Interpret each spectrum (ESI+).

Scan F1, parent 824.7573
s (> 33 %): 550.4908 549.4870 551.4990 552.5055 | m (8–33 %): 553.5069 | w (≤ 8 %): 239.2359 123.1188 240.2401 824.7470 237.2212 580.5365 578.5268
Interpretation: Composition C51H100NO6+; not identified further. What was isolated is the M+2 isotope of that ion. Eluted at 8.6 min. Collision energy 20.

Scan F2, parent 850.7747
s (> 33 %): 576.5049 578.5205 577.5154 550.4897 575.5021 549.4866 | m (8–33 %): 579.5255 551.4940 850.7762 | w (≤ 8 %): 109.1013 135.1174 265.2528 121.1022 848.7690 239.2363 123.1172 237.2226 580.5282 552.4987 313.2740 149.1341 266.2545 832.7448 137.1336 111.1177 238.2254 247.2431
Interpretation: Composition C53H102NO6+; not identified further. What was isolated is the M+2 isotope of that ion. Eluted at 8.6 min. Collision energy 20.

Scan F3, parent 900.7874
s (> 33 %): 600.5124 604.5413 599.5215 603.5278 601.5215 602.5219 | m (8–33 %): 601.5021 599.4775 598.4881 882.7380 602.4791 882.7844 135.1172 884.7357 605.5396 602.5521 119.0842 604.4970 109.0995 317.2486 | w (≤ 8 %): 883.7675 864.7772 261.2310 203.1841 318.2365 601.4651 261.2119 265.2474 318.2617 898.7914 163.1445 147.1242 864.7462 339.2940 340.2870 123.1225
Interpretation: Ion formula probably C57H104NO6+. Eluted at 8.6 min. Collision energy 20.

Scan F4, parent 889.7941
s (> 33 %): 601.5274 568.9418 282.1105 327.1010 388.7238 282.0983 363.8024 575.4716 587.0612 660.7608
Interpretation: Composition C55H105N2O6+; not identified further. Another ion of the same compound would help confirm this. Eluted at 8.7 min. Collision energy 20.

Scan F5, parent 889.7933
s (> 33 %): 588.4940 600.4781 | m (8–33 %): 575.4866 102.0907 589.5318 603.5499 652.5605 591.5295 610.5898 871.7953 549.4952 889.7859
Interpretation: Composition C55H105N2O6+; not identified further. Another ion of the same compound would help confirm this. Eluted at 8.6 min. Collision energy 20.

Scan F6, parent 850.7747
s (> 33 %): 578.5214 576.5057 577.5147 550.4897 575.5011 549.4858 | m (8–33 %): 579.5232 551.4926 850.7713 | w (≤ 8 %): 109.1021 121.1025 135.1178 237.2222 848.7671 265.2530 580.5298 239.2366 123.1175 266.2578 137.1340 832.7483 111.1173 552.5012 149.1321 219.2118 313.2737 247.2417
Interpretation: Composition C53H102NO6+; not identified further. What was isolated is the M+2 isotope of that ion. Eluted at 8.6 min. Collision energy 20.

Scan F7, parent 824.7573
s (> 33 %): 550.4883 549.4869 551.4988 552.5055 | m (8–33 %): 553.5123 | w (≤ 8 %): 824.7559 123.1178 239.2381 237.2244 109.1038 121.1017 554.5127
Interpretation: Ion formula probably C51H100NO6+. What was isolated is the M+2 isotope of that ion. Eluted at 8.6 min. Collision energy 20.

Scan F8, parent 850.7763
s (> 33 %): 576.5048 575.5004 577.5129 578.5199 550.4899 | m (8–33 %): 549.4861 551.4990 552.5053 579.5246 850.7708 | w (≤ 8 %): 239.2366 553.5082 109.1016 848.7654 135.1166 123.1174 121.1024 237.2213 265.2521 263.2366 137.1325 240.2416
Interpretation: Composition C53H102NO6+; not identified further. What was isolated is the M+2 isotope of that ion. Eluted at 8.7 min. Collision energy 20.

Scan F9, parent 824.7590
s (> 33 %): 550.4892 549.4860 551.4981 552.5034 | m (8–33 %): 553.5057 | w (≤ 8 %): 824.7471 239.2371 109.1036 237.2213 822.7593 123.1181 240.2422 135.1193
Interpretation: Composition C51H100NO6+; not identified further. What was isolated is the M+2 isotope of that ion. Eluted at 8.6 min. Collision energy 20.

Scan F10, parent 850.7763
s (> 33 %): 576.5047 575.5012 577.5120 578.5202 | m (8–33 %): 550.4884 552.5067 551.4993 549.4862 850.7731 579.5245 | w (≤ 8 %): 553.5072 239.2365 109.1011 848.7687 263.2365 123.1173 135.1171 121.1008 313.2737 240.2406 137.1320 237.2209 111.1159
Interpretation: Composition C53H102NO6+; not identified further. What was isolated is the M+2 isotope of that ion. Eluted at 8.7 min. Collision energy 20.

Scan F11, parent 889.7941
s (> 33 %): 588.5059 307.2723 310.1800 [C20H24NO2+]
Interpretation: Ion formula probably C55H105N2O6+. Another ion of the same compound would help confirm this. Eluted at 8.7 min. Collision energy 20.

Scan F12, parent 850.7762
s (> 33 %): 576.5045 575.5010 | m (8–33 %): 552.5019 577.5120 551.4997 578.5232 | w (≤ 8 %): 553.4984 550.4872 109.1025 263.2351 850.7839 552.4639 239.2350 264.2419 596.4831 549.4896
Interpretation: Composition C53H102NO6+; not identified further. What was isolated is the M+2 isotope of that ion. Eluted at 8.7 min. Collision energy 20.

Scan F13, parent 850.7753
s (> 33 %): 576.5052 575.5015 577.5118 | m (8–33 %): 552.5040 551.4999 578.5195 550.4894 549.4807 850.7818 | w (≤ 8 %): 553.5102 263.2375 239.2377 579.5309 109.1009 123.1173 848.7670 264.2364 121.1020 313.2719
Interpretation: Composition C53H102NO6+; not identified further. What was isolated is the M+2 isotope of that ion. Eluted at 8.7 min. Collision energy 20.

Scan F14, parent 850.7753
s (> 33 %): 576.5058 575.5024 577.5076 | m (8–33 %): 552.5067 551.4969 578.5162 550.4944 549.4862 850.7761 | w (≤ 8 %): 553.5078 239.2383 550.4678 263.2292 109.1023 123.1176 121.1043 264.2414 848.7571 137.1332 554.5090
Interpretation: Composition C53H102NO6+; not identified further. What was isolated is the M+2 isotope of that ion. Eluted at 8.7 min. Collision energy 20.

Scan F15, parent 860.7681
s (> 33 %): 603.5276 561.4865 [C36H65O4+] 587.5076 575.5085 563.5002 [C36H67O4+] 603.5552 [C36H75O6+] 603.4986 [C38H67O5+] 604.5475 [C35H74NO6+] | m (8–33 %): 564.5078 562.4902 576.5140 588.4954 [C37H66NO4+] 577.5144 589.5175 [C38H69O4+] 339.2984 578.5146 [C36H68NO4+] 265.2493 601.5175 [C39H69O4+] 263.2413 573.4923 339.2710 575.4688 [C36H63O5+] 123.1179 149.1348 461.3553 | w (≤ 8 %): 590.5275 843.7157 135.1176 [C10H15+] 589.5488 151.1466 137.1328 [C10H17+] 577.4881 109.1012 [C8H13+] 121.1013 [C9H13+] 588.5340 [C38H70NO3+] 565.5050
Interpretation: Composition C54H102NO6+; not identified further. Eluted at 8.5 min. Collision energy 20.

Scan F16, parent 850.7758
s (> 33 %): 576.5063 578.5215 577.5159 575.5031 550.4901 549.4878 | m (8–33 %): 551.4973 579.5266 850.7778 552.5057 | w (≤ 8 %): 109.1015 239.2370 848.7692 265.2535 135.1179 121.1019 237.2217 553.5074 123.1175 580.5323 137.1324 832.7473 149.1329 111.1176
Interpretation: Composition C53H102NO6+; not identified further. What was isolated is the M+2 isotope of that ion. Eluted at 8.6 min. Collision energy 20.

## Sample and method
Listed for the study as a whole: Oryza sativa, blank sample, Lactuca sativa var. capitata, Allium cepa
Instrument: Waters Xevo G2 Q-Tof
Sample metadata: organism: Persea americana; tissue: pericarp
Project: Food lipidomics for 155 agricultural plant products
